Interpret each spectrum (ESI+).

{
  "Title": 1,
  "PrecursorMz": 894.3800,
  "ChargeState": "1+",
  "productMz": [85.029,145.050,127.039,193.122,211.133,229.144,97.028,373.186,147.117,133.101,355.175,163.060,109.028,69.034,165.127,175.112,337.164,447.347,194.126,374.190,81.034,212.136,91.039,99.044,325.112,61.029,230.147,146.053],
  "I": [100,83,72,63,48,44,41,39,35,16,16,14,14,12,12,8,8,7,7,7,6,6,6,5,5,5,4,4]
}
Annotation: Tentative composition C36H64NO24+. RT = 156 s.
Peaks: m/z 447.347 C28H47O4+ | m/z 373.186 C18H29O8+ | m/z 355.175 C18H27O7+ | m/z 337.164 C18H25O6+ | m/z 325.112 C12H21O10+ | m/z 229.144 C12H21O4+ | m/z 211.133 C12H19O3+ | m/z 193.122 C12H17O2+ | m/z 175.112 C12H15O+ | m/z 165.127 C11H17O+ | m/z 163.060 C6H11O5+ | m/z 147.117 C11H15+ | m/z 145.050 C6H9O4+ | m/z 133.101 C10H13+ | m/z 127.039 C6H7O3+ | m/z 109.028 C6H5O2+ | m/z 99.044 C5H7O2+ | m/z 97.028 C5H5O2+ | m/z 91.039 C3H7O3+ | m/z 85.029 C4H5O2+ | m/z 81.034 C5H5O+ | m/z 69.034 C4H5O+ | m/z 61.029 C2H5O2+

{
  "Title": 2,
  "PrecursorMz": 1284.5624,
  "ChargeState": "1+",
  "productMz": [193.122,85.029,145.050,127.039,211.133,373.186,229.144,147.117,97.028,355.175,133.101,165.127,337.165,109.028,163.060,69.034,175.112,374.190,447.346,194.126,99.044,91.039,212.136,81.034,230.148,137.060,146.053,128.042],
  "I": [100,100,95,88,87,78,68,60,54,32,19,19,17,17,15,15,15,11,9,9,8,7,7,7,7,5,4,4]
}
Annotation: Fragments with one fitting formula: 147.117 C11H15+, 133.101 C10H13+, 91.039 C3H7O3+, 85.029 C4H5O2+, 81.034 C5H5O+, 69.034 C4H5O+. RT = 162 s

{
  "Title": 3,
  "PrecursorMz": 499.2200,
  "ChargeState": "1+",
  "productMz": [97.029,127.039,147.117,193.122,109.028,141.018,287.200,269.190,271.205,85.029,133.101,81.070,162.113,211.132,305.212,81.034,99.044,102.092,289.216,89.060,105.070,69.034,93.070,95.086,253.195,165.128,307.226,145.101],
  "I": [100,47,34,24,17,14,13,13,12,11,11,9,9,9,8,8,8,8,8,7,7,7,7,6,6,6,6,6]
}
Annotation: Tentative composition C24H35O11+. Another ion of the same compound would help confirm this. RT = 160 s.
Peaks: m/z 307.226 C19H31O3+ | m/z 305.212 C19H29O3+ | m/z 289.216 C19H29O2+ | m/z 287.200 C19H27O2+ | m/z 271.205 C19H27O+ | m/z 269.190 C19H25O+ | m/z 253.195 C19H25+ | m/z 211.132 C12H19O3+ | m/z 193.122 C12H17O2+ | m/z 165.128 C11H17O+ | m/z 147.117 C11H15+ | m/z 145.101 C11H13+ | m/z 141.018 C6H5O4+ | m/z 133.101 C10H13+ | m/z 127.039 C6H7O3+ | m/z 109.028 C6H5O2+ | m/z 105.070 C8H9+ | m/z 99.044 C5H7O2+ | m/z 97.029 C5H5O2+ | m/z 95.086 C7H11+ | m/z 93.070 C7H9+ | m/z 89.060 C4H9O2+ | m/z 85.029 C4H5O2+ | m/z 81.070 C6H9+ | m/z 81.034 C5H5O+ | m/z 69.034 C4H5O+

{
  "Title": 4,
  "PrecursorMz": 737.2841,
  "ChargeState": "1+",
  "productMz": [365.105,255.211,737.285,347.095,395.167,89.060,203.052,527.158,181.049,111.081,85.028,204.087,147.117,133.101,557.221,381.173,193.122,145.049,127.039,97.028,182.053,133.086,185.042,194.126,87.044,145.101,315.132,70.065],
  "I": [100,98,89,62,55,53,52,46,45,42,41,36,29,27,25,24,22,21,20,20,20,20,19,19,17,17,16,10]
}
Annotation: Tentative composition C30H50NaO19+. Another ion of the same compound would help confirm this. RT = 152 s.
Peaks: m/z 737.285 C30H50NaO19+ (precursor) | m/z 557.221 C24H38NaO13+ | m/z 365.105 C12H22NaO11+ | m/z 347.095 C12H20NaO10+ | m/z 255.211 C19H27+ | m/z 203.052 C6H12NaO6+ | m/z 193.122 C12H17O2+ | m/z 185.042 C6H10NaO5+ | m/z 181.049 C9H9O4+ | m/z 147.117 C11H15+ | m/z 145.101 C11H13+ | m/z 145.049 C6H9O4+ | m/z 133.101 C10H13+ | m/z 133.086 C6H13O3+ | m/z 127.039 C6H7O3+ | m/z 111.081 C7H11O+ | m/z 97.028 C5H5O2+ | m/z 89.060 C4H9O2+ | m/z 87.044 C4H7O2+ | m/z 85.028 C4H5O2+

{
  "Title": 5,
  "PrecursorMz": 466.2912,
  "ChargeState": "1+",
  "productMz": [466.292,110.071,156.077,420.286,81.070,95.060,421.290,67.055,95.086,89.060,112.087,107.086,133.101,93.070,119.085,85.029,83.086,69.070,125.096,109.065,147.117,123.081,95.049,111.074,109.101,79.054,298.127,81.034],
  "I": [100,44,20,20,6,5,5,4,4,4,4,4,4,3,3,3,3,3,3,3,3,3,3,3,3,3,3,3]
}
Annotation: Tentative composition C24H40N3O6+. RT = 158 s.
Peaks: m/z 466.292 C24H40N3O6+ (precursor) | m/z 420.286 C23H38N3O4+ (loss of CH2O2) | m/z 298.127 C14H20NO6+ | m/z 156.077 C6H10N3O2+ | m/z 147.117 C11H15+ | m/z 133.101 C10H13+ | m/z 125.096 C8H13O+ | m/z 123.081 C8H11O+ | m/z 119.085 C9H11+ | m/z 112.087 C5H10N3+ | m/z 110.071 C5H8N3+ | m/z 109.101 C8H13+ | m/z 109.065 C7H9O+ | m/z 107.086 C8H11+ | m/z 95.086 C7H11+ | m/z 95.060 C5H7N2+ | m/z 95.049 C6H7O+ | m/z 93.070 C7H9+ | m/z 85.029 C4H5O2+ | m/z 83.086 C6H11+ | m/z 81.070 C6H9+ | m/z 81.034 C5H5O+ | m/z 79.054 C6H7+ | m/z 69.070 C5H9+ | m/z 67.055 C5H7+

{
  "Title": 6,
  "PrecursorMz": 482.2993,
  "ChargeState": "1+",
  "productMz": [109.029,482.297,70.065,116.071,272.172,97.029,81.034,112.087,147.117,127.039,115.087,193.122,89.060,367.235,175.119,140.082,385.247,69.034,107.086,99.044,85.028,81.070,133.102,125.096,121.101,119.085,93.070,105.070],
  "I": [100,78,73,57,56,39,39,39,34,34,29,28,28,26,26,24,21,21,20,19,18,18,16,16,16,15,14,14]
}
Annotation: Fragments with one fitting formula: 147.117 C11H15+, 133.102 C10H13+, 121.101 C9H13+, 119.085 C9H11+, 116.071 C5H10NO2+, 115.087 C5H11N2O+, 107.086 C8H11+, 105.070 C8H9+, 93.070 C7H9+, 89.060 C4H9O2+, 85.028 C4H5O2+, 81.070 C6H9+, 81.034 C5H5O+, 70.065 C4H8N+, 69.034 C4H5O+. Commonly read as 89.060 (polyethylene glycol unit), 70.065 (proline immonium), though other structures fit. RT = 159 s

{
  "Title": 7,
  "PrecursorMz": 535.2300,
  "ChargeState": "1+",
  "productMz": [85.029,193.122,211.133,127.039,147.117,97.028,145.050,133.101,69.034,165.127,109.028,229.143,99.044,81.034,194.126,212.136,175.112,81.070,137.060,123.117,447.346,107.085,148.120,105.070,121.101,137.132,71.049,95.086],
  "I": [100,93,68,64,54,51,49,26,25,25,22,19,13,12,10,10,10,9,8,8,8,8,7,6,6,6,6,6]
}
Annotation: Fragments with one fitting formula: 147.117 C11H15+, 137.132 C10H17+, 133.101 C10H13+, 123.117 C9H15+, 121.101 C9H13+, 107.085 C8H11+, 105.070 C8H9+, 95.086 C7H11+, 85.029 C4H5O2+, 81.070 C6H9+, 69.034 C4H5O+. Formula candidates: C29H36NaO8+ (score 0.15, explains 94%). RT = 156 s

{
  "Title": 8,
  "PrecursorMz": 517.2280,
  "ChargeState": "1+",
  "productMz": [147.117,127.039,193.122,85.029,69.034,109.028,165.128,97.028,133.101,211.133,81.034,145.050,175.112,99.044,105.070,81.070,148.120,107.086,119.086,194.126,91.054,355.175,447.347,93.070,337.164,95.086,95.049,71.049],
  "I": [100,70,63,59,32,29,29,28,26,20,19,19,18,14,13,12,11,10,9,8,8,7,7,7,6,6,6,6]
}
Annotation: Ion C24H37O12+, likely [M+H]+ of C24H36O12; structure open. RT = 161 s.
Peaks: m/z 355.175 C18H27O7+ | m/z 337.164 C18H25O6+ | m/z 211.133 C12H19O3+ | m/z 193.122 C12H17O2+ | m/z 175.112 C12H15O+ | m/z 165.128 C11H17O+ | m/z 147.117 C11H15+ | m/z 145.050 C6H9O4+ | m/z 133.101 C10H13+ | m/z 127.039 C6H7O3+ | m/z 119.086 C9H11+ | m/z 109.028 C6H5O2+ | m/z 107.086 C8H11+ | m/z 105.070 C8H9+ | m/z 99.044 C5H7O2+ | m/z 97.028 C5H5O2+ | m/z 95.086 C7H11+ | m/z 95.049 C6H7O+ | m/z 93.070 C7H9+ | m/z 91.054 C7H7+ | m/z 85.029 C4H5O2+ | m/z 81.070 C6H9+ | m/z 81.034 C5H5O+ | m/z 71.049 C4H7O+ | m/z 69.034 C4H5O+

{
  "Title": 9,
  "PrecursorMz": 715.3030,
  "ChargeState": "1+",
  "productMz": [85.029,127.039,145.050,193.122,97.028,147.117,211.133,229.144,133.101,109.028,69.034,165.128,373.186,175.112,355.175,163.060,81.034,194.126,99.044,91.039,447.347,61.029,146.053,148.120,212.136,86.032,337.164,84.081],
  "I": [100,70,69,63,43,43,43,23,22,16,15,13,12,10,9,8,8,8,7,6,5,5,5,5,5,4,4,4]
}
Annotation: Tentative composition C30H51O19+. RT = 160 s.
Peaks: m/z 373.186 C18H29O8+ | m/z 355.175 C18H27O7+ | m/z 337.164 C18H25O6+ | m/z 229.144 C12H21O4+ | m/z 211.133 C12H19O3+ | m/z 193.122 C12H17O2+ | m/z 175.112 C12H15O+ | m/z 165.128 C11H17O+ | m/z 163.060 C6H11O5+ | m/z 147.117 C11H15+ | m/z 145.050 C6H9O4+ | m/z 133.101 C10H13+ | m/z 127.039 C6H7O3+ | m/z 109.028 C6H5O2+ | m/z 99.044 C5H7O2+ | m/z 97.028 C5H5O2+ | m/z 91.039 C3H7O3+ | m/z 85.029 C4H5O2+ | m/z 81.034 C5H5O+ | m/z 69.034 C4H5O+ | m/z 61.029 C2H5O2+

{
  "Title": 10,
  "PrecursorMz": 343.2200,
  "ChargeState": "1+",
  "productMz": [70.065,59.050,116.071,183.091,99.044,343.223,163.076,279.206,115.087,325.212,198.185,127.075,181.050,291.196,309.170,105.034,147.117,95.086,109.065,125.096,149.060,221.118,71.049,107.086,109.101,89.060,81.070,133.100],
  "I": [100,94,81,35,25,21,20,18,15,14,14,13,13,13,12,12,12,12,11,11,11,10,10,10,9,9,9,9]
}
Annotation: Tentative composition C17H31N2O5+. RT = 157 s.
Peaks: m/z 343.223 C17H31N2O5+ (precursor) | m/z 325.212 C17H29N2O4+ (loss of H2O) | m/z 279.206 C16H27N2O2+ (loss of CH2O2 + H2O) | m/z 198.185 C12H24NO+ | m/z 181.050 C9H9O4+ | m/z 163.076 C10H11O2+ | m/z 149.060 C9H9O2+ | m/z 147.117 C11H15+ | m/z 127.075 C7H11O2+ | m/z 125.096 C8H13O+ | m/z 116.071 C5H10NO2+ | m/z 115.087 C5H11N2O+ | m/z 109.101 C8H13+ | m/z 109.065 C7H9O+ | m/z 107.086 C8H11+ | m/z 105.034 C7H5O+ | m/z 99.044 C5H7O2+ | m/z 95.086 C7H11+ | m/z 81.070 C6H9+ | m/z 71.049 C4H7O+ | m/z 70.065 C4H8N+ | m/z 59.050 C3H7O+

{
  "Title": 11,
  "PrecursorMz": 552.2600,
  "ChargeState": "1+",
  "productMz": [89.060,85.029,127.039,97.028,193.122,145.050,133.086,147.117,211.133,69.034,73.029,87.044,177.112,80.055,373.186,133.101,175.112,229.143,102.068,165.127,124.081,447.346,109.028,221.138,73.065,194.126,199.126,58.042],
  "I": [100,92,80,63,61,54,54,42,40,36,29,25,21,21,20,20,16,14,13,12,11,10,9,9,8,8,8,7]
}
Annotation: Fragments with one fitting formula: 147.117 C11H15+, 133.101 C10H13+, 89.060 C4H9O2+, 87.044 C4H7O2+, 85.029 C4H5O2+, 73.065 C4H9O+, 73.029 C3H5O2+, 69.034 C4H5O+. Commonly read as 89.060 (polyethylene glycol unit), though other structures fit. Formula candidates: C31H38NO8+ (score 0.22, explains 96%). RT = 158 s

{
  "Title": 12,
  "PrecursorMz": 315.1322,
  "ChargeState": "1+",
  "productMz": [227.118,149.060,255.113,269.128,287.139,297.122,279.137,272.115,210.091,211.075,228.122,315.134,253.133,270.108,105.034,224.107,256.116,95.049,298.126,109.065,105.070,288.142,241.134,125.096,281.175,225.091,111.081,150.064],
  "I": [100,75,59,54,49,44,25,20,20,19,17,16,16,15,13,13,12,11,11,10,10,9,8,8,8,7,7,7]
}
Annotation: Reads as metal adduct ion. RT = 151 s

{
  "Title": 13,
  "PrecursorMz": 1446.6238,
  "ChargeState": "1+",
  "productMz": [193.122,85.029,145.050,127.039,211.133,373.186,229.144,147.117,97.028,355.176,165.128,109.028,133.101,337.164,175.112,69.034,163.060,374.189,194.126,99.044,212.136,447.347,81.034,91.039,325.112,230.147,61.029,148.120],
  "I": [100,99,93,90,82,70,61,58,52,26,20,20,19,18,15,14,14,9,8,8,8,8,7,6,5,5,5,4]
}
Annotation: Fragments with one fitting formula: 147.117 C11H15+, 133.101 C10H13+, 91.039 C3H7O3+, 85.029 C4H5O2+, 69.034 C4H5O+. RT = 162 s

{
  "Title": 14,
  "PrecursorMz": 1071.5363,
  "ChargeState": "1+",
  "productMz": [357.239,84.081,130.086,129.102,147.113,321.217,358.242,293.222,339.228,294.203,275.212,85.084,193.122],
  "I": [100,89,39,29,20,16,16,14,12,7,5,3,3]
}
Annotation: Fragments with one fitting formula: 147.113 C6H15N2O2+, 84.081 C5H10N+. Commonly read as 84.081 (lysine or pipecolate immonium), though other structures fit. RT = 160 s

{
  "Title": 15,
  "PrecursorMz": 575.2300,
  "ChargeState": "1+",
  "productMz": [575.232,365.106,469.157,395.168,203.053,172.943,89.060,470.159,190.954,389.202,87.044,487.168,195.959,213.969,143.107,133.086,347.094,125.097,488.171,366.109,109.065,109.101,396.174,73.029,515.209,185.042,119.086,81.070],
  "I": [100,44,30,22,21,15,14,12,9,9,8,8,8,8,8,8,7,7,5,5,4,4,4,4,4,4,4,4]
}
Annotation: Ion C24H40NaO14+, likely [M+Na]+ of C24H40O14; structure open. Another ion of the same compound would help confirm this. RT = 158 s.
Peaks: m/z 575.232 C24H40NaO14+ (precursor) | m/z 515.209 C22H36NaO12+ (loss of C2H4O2) | m/z 469.157 C18H29O14+ | m/z 395.168 C18H28NaO8+ | m/z 389.202 C15H33O11+ | m/z 347.094 C12H20NaO10+ | m/z 203.053 C6H12NaO6+ | m/z 185.042 C6H10NaO5+ | m/z 143.107 C8H15O2+ | m/z 133.086 C6H13O3+ | m/z 125.097 C8H13O+ | m/z 119.086 C9H11+ | m/z 109.101 C8H13+ | m/z 109.065 C7H9O+ | m/z 89.060 C4H9O2+ | m/z 87.044 C4H7O2+ | m/z 81.070 C6H9+ | m/z 73.029 C3H5O2+

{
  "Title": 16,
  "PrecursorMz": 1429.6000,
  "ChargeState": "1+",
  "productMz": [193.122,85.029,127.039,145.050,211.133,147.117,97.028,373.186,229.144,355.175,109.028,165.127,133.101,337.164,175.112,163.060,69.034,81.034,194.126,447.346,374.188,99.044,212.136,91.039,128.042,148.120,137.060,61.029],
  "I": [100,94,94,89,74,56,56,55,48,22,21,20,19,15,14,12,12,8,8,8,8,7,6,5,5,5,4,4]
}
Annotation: Fragments with one fitting formula: 147.117 C11H15+, 133.101 C10H13+, 85.029 C4H5O2+, 69.034 C4H5O+. RT = 161 s

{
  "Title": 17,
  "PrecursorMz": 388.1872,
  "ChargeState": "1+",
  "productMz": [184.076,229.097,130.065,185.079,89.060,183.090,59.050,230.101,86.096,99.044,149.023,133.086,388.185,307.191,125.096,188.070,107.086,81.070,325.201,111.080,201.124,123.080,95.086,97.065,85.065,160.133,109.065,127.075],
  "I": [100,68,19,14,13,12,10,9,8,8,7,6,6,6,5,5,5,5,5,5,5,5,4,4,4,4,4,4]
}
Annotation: Formula candidates: C20H26N3O5+ (score 0.77, explains 92%). If right, neutral C20H25N3O5, [M+H]+. Assuming C20H26N3O5+: fragment formulas: 229.097 C13H13N2O2+, 201.124 C9H17N2O3+, 188.070 C11H10NO2+, 184.076 C12H10NO+, 160.133 C8H18NO2+, 149.023 C8H5O3+, 130.065 C9H8N+, 125.096 C8H13O+, 123.080 C8H11O+, 111.080 C7H11O+, 109.065 C7H9O+, 107.086 C8H11+, 99.044 C5H7O2+, 97.065 C6H9O+, 95.086 C7H11+, 86.096 C5H12N+, 85.065 C5H9O+, 81.070 C6H9+, 59.050 C3H7O+. RT = 152 s

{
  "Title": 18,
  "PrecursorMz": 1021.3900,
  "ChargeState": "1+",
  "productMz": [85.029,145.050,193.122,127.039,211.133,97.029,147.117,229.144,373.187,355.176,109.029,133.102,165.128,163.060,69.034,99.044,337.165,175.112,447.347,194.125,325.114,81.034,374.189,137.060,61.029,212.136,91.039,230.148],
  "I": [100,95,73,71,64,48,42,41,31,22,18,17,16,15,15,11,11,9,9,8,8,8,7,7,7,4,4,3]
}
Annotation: Fragments with one fitting formula: 147.117 C11H15+, 133.102 C10H13+, 85.029 C4H5O2+, 81.034 C5H5O+, 69.034 C4H5O+, 61.029 C2H5O2+. RT = 158 s

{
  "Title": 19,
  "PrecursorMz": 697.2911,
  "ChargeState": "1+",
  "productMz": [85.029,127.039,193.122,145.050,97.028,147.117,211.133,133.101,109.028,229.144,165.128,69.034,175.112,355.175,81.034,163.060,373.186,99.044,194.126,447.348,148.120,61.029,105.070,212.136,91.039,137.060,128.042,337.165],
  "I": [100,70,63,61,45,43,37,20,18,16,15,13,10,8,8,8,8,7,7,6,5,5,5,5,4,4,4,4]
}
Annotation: Tentative composition C30H49O18+. RT = 159 s.
Peaks: m/z 373.186 C18H29O8+ | m/z 355.175 C18H27O7+ | m/z 229.144 C12H21O4+ | m/z 211.133 C12H19O3+ | m/z 193.122 C12H17O2+ | m/z 175.112 C12H15O+ | m/z 165.128 C11H17O+ | m/z 163.060 C6H11O5+ | m/z 147.117 C11H15+ | m/z 145.050 C6H9O4+ | m/z 137.060 C8H9O2+ | m/z 133.101 C10H13+ | m/z 127.039 C6H7O3+ | m/z 109.028 C6H5O2+ | m/z 105.070 C8H9+ | m/z 99.044 C5H7O2+ | m/z 97.028 C5H5O2+ | m/z 91.039 C3H7O3+ | m/z 85.029 C4H5O2+ | m/z 81.034 C5H5O+ | m/z 69.034 C4H5O+ | m/z 61.029 C2H5O2+

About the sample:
Sample origin: Homo sapiens
MS platform: Q Exactive
Material: feces
Time: day 14
Extract: ethanol-water (9:1)
Method: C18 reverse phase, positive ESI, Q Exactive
